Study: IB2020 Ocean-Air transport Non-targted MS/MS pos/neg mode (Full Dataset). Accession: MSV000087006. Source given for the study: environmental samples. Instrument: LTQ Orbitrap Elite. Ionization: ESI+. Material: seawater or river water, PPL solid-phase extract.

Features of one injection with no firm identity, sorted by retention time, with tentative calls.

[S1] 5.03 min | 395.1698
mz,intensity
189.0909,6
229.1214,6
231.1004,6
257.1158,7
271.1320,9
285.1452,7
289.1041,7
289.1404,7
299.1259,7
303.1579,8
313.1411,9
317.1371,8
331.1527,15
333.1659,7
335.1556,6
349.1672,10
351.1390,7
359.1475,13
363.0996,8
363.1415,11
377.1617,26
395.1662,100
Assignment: Likely formula C20H26O8 ([M+H]+, ion C20H27O8+). Estimated probability 0.90.
Peak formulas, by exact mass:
189.0909: C12H13O2+
229.1214: C15H17O2+
231.1004: C14H15O3+
257.1158: C16H17O3+
271.1320: C17H19O3+
299.1259: C18H19O4+ (loss of C2H8O4)
303.1579: C18H23O4+ (loss of C2H4O4)
313.1411: C19H21O4+ (loss of CH6O4)
317.1371: C18H21O5+ (loss of C2H6O3)
331.1527: C19H23O5+ (loss of CH2O2 + H2O)
359.1475: C20H23O6+ (loss of 2 H2O)
363.1415: C19H23O7+ (loss of CH4O)
395.1662: precursor

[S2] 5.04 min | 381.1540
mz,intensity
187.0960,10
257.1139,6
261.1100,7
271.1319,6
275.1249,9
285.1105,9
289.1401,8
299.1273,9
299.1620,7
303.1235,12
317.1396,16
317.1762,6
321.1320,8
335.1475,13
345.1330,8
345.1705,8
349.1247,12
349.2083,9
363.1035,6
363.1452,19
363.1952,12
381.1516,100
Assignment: Likely formula C19H24O8 ([M+H]+, ion C19H25O8+).

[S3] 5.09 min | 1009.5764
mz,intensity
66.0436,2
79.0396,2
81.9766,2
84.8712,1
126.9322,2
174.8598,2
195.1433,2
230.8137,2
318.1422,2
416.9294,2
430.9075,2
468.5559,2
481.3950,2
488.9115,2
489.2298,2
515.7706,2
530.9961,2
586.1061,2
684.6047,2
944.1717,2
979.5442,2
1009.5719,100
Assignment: Ion formula probably C44H90NaO23+. This ion alone may not settle the call.
